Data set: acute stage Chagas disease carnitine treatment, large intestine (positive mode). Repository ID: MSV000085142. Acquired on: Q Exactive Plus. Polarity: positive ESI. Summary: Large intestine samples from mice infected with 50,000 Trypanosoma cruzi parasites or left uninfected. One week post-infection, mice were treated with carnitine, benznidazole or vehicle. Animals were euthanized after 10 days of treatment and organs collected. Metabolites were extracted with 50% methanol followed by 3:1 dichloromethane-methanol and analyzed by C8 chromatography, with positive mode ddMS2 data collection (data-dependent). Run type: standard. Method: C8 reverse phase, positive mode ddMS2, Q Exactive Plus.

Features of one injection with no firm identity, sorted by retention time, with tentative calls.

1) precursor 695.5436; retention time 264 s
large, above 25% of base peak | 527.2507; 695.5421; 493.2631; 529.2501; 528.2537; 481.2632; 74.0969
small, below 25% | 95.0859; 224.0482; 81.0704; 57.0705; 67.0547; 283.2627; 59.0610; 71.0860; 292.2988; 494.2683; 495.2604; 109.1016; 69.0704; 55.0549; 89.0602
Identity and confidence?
By mass alone: 109.1016 C8H13+, 95.0859 C7H11+, 89.0602 C4H9O2+, 81.0704 C6H9+, 74.0969 C4H12N+, 71.0860 C5H11+, 69.0704 C5H9+, 67.0547 C5H7+, 59.0610 C2H7N2+, 57.0705 C4H9+, 55.0549 C4H7+.

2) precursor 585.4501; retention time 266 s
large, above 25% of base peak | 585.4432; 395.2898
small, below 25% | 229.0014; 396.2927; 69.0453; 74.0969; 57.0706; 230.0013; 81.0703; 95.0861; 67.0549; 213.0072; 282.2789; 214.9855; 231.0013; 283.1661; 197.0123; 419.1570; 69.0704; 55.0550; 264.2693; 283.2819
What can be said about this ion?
By mass alone: 95.0861 C7H11+, 81.0703 C6H9+, 74.0969 C4H12N+, 69.0704 C5H9+, 69.0453 C3H5N2+, 67.0549 C5H7+, 57.0706 C4H9+, 55.0550 C4H7+.

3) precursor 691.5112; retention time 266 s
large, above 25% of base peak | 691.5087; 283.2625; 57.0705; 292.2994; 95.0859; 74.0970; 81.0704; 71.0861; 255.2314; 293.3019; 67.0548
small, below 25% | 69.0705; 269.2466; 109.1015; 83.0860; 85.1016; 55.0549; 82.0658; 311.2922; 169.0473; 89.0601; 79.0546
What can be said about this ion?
By mass alone: 109.1015 C8H13+, 95.0859 C7H11+, 89.0601 C4H9O2+, 85.1016 C6H13+, 83.0860 C6H11+, 82.0658 C5H8N+, 81.0704 C6H9+, 79.0546 C6H7+, 74.0970 C4H12N+, 71.0861 C5H11+, 69.0705 C5H9+, 67.0548 C5H7+, 57.0705 C4H9+, 55.0549 C4H7+. Often a marker: 89.0601 (polyethylene glycol unit); isomers are possible.

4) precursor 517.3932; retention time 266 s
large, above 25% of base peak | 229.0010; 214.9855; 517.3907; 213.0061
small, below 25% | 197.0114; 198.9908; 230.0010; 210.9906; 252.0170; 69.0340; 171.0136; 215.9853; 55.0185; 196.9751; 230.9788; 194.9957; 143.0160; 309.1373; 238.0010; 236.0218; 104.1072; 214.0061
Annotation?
By mass alone: 104.1072 C5H14NO+, 69.0340 C4H5O+, 55.0185 C3H3O+.

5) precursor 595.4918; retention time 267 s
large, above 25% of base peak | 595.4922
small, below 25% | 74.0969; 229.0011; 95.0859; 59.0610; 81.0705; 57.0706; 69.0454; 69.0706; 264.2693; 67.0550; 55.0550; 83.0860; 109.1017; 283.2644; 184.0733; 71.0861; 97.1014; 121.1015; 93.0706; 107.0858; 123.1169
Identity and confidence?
By mass alone: 123.1169 C9H15+, 121.1015 C9H13+, 109.1017 C8H13+, 107.0858 C8H11+, 97.1014 C7H13+, 95.0859 C7H11+, 93.0706 C7H9+, 83.0860 C6H11+, 81.0705 C6H9+, 74.0969 C4H12N+, 71.0861 C5H11+, 69.0706 C5H9+, 69.0454 C3H5N2+, 67.0550 C5H7+, 59.0610 C2H7N2+, 57.0706 C4H9+, 55.0550 C4H7+.

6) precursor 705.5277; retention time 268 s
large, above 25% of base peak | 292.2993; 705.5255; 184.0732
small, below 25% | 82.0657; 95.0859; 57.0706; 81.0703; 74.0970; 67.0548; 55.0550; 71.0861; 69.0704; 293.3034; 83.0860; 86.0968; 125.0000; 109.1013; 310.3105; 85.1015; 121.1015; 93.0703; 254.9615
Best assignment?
By mass alone: 121.1015 C9H13+, 109.1013 C8H13+, 95.0859 C7H11+, 93.0703 C7H9+, 86.0968 C5H12N+, 85.1015 C6H13+, 83.0860 C6H11+, 82.0657 C5H8N+, 81.0703 C6H9+, 74.0970 C4H12N+, 71.0861 C5H11+, 69.0704 C5H9+, 67.0548 C5H7+, 57.0706 C4H9+, 55.0550 C4H7+.

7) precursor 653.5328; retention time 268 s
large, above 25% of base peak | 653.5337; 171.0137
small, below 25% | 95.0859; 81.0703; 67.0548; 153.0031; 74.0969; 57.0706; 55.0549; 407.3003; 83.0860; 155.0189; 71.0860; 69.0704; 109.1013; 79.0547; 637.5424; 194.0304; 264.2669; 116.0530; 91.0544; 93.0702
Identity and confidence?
By mass alone: 109.1013 C8H13+, 95.0859 C7H11+, 93.0702 C7H9+, 91.0544 C7H7+, 83.0860 C6H11+, 81.0703 C6H9+, 79.0547 C6H7+, 74.0969 C4H12N+, 71.0860 C5H11+, 69.0704 C5H9+, 67.0548 C5H7+, 57.0706 C4H9+, 55.0549 C4H7+. Often a marker: 91.0544 (benzyl or tropylium); isomers are possible.

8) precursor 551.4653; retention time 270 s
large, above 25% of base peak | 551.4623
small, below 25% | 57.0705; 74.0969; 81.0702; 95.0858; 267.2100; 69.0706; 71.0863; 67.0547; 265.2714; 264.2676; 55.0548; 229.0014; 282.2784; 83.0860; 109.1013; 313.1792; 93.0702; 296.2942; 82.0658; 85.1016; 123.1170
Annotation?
By mass alone: 123.1170 C9H15+, 109.1013 C8H13+, 95.0858 C7H11+, 93.0702 C7H9+, 85.1016 C6H13+, 83.0860 C6H11+, 82.0658 C5H8N+, 81.0702 C6H9+, 74.0969 C4H12N+, 71.0863 C5H11+, 69.0706 C5H9+, 67.0547 C5H7+, 57.0705 C4H9+, 55.0548 C4H7+.

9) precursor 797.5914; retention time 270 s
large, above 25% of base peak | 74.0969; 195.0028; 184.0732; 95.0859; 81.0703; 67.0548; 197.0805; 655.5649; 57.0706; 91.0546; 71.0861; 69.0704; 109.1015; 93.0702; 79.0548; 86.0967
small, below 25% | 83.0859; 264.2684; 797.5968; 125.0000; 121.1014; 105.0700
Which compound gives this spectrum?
By mass alone: 121.1014 C9H13+, 109.1015 C8H13+, 105.0700 C8H9+, 95.0859 C7H11+, 93.0702 C7H9+, 91.0546 C7H7+, 86.0967 C5H12N+, 83.0859 C6H11+, 81.0703 C6H9+, 79.0548 C6H7+, 74.0969 C4H12N+, 71.0861 C5H11+, 69.0704 C5H9+, 67.0548 C5H7+, 57.0706 C4H9+. Often a marker: 91.0546 (benzyl or tropylium); isomers are possible.

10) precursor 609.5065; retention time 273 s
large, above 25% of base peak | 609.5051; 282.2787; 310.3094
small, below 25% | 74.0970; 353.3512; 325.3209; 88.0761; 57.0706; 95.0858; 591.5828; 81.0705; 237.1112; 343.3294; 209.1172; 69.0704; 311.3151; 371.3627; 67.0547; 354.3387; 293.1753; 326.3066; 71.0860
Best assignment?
By mass alone: 95.0858 C7H11+, 88.0761 C4H10NO+, 81.0705 C6H9+, 74.0970 C4H12N+, 71.0860 C5H11+, 69.0704 C5H9+, 67.0547 C5H7+, 57.0706 C4H9+.

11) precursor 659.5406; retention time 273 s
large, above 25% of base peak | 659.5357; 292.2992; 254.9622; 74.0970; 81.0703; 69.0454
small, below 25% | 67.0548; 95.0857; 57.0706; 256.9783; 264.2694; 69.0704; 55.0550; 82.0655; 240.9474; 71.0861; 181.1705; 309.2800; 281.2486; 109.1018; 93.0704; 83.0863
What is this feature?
By mass alone: 109.1018 C8H13+, 95.0857 C7H11+, 93.0704 C7H9+, 83.0863 C6H11+, 82.0655 C5H8N+, 81.0703 C6H9+, 74.0970 C4H12N+, 71.0861 C5H11+, 69.0704 C5H9+, 69.0454 C3H5N2+, 67.0548 C5H7+, 57.0706 C4H9+, 55.0550 C4H7+.

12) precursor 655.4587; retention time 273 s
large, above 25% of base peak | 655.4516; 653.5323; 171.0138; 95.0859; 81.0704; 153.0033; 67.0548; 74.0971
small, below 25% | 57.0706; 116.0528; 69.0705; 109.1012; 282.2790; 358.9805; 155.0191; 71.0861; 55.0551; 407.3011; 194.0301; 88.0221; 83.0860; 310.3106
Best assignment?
By mass alone: 109.1012 C8H13+, 95.0859 C7H11+, 83.0860 C6H11+, 81.0704 C6H9+, 74.0971 C4H12N+, 71.0861 C5H11+, 69.0705 C5H9+, 67.0548 C5H7+, 57.0706 C4H9+.

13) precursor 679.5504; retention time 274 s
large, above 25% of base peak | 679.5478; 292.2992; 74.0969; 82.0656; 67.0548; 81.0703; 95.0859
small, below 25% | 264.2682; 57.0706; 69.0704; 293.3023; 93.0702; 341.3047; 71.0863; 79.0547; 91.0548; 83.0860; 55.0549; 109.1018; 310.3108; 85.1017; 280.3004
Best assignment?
By mass alone: 109.1018 C8H13+, 95.0859 C7H11+, 93.0702 C7H9+, 91.0548 C7H7+, 85.1017 C6H13+, 83.0860 C6H11+, 82.0656 C5H8N+, 81.0703 C6H9+, 79.0547 C6H7+, 74.0969 C4H12N+, 71.0863 C5H11+, 69.0704 C5H9+, 67.0548 C5H7+, 57.0706 C4H9+, 55.0549 C4H7+.

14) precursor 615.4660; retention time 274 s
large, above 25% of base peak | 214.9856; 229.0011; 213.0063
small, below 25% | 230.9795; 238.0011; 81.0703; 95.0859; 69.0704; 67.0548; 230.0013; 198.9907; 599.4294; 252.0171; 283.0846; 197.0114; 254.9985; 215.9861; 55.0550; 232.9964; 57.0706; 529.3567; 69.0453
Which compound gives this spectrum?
By mass alone: 95.0859 C7H11+, 81.0703 C6H9+, 69.0704 C5H9+, 69.0453 C3H5N2+, 67.0548 C5H7+, 57.0706 C4H9+, 55.0550 C4H7+.

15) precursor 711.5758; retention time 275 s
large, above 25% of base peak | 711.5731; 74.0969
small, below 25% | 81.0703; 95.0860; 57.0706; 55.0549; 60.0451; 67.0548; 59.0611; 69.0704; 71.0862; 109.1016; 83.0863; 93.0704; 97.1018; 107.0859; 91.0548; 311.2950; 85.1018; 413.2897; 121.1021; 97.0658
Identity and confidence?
By mass alone: 121.1021 C9H13+, 109.1016 C8H13+, 107.0859 C8H11+, 97.1018 C7H13+, 95.0860 C7H11+, 93.0704 C7H9+, 91.0548 C7H7+, 85.1018 C6H13+, 83.0863 C6H11+, 81.0703 C6H9+, 74.0969 C4H12N+, 71.0862 C5H11+, 69.0704 C5H9+, 67.0548 C5H7+, 60.0451 C2H6NO+, 59.0611 C2H7N2+, 57.0706 C4H9+, 55.0549 C4H7+.

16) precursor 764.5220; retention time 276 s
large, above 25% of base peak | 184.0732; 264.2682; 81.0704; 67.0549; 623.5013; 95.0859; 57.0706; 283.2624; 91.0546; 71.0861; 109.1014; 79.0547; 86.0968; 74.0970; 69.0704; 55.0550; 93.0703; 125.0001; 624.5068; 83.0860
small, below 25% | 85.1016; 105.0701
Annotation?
Best ion formula, uncertain: C43H75NO8P+. (p = 0.76).
Assigned peaks: 55.0550: C4H7+; 57.0706: C4H9+; 67.0549: C5H7+; 69.0704: C5H9+; 71.0861: C5H11+; 74.0970: C4H12N+; 79.0547: C6H7+; 81.0704: C6H9+; 83.0860: C6H11+; 85.1016: C6H13+; 86.0968: C5H12N+; 91.0546: C7H7+; 93.0703: C7H9+; 95.0859: C7H11+; 105.0701: C8H9+; 109.1014: C8H13+; 125.0001: C2H6O4P+; 184.0732: C5H15NO4P+; 264.2682: C18H34N+

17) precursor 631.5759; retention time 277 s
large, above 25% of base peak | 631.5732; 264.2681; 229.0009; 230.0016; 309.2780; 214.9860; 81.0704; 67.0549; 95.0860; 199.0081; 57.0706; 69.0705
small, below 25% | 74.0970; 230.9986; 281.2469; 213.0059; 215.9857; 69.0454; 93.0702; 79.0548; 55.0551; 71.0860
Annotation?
By mass alone: 95.0860 C7H11+, 93.0702 C7H9+, 81.0704 C6H9+, 79.0548 C6H7+, 74.0970 C4H12N+, 71.0860 C5H11+, 69.0705 C5H9+, 69.0454 C3H5N2+, 67.0549 C5H7+, 57.0706 C4H9+.

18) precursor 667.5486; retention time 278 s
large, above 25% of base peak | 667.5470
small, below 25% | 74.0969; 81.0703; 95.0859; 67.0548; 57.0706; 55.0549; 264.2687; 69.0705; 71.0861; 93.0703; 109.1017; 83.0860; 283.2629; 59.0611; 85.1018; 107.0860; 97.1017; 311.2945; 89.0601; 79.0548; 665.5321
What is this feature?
By mass alone: 109.1017 C8H13+, 107.0860 C8H11+, 97.1017 C7H13+, 95.0859 C7H11+, 93.0703 C7H9+, 89.0601 C4H9O2+, 85.1018 C6H13+, 83.0860 C6H11+, 81.0703 C6H9+, 79.0548 C6H7+, 74.0969 C4H12N+, 71.0861 C5H11+, 69.0705 C5H9+, 67.0548 C5H7+, 59.0611 C2H7N2+, 57.0706 C4H9+, 55.0549 C4H7+.

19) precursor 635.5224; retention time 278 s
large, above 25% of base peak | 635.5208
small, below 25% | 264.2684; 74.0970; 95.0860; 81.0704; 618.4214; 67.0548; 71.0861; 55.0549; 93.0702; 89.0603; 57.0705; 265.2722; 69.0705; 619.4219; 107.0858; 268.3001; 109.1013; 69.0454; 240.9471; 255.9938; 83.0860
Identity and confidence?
By mass alone: 109.1013 C8H13+, 107.0858 C8H11+, 95.0860 C7H11+, 93.0702 C7H9+, 89.0603 C4H9O2+, 83.0860 C6H11+, 81.0704 C6H9+, 74.0970 C4H12N+, 71.0861 C5H11+, 69.0705 C5H9+, 69.0454 C3H5N2+, 67.0548 C5H7+, 57.0705 C4H9+, 55.0549 C4H7+. Often a marker: 89.0603 (polyethylene glycol unit); isomers are possible.

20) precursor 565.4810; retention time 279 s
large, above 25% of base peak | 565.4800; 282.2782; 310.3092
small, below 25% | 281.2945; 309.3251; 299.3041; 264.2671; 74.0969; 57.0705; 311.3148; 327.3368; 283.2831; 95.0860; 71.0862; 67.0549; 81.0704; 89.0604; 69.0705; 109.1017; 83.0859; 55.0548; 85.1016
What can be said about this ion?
By mass alone: 95.0860 C7H11+, 89.0604 C4H9O2+, 81.0704 C6H9+, 74.0969 C4H12N+, 71.0862 C5H11+, 69.0705 C5H9+, 67.0549 C5H7+, 57.0705 C4H9+.

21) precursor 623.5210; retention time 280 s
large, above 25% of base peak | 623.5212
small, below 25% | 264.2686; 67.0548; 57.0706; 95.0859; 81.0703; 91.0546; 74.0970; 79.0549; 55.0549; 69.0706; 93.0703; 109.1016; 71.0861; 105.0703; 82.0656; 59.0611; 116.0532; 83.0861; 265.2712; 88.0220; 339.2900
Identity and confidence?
By mass alone: 109.1016 C8H13+, 105.0703 C8H9+, 95.0859 C7H11+, 93.0703 C7H9+, 91.0546 C7H7+, 83.0861 C6H11+, 82.0656 C5H8N+, 81.0703 C6H9+, 79.0549 C6H7+, 74.0970 C4H12N+, 71.0861 C5H11+, 69.0706 C5H9+, 67.0548 C5H7+, 59.0611 C2H7N2+, 57.0706 C4H9+, 55.0549 C4H7+. Often a marker: 91.0546 (benzyl or tropylium); isomers are possible. Formula candidates: C33H71N2O8+, score 0.12.

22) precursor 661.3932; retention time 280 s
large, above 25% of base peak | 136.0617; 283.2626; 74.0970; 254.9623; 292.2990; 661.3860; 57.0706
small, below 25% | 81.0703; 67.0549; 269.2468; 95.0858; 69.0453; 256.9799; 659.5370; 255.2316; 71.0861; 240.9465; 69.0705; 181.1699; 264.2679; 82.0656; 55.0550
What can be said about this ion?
By mass alone: 95.0858 C7H11+, 82.0656 C5H8N+, 81.0703 C6H9+, 74.0970 C4H12N+, 71.0861 C5H11+, 69.0705 C5H9+, 69.0453 C3H5N2+, 67.0549 C5H7+, 57.0706 C4H9+, 55.0550 C4H7+.
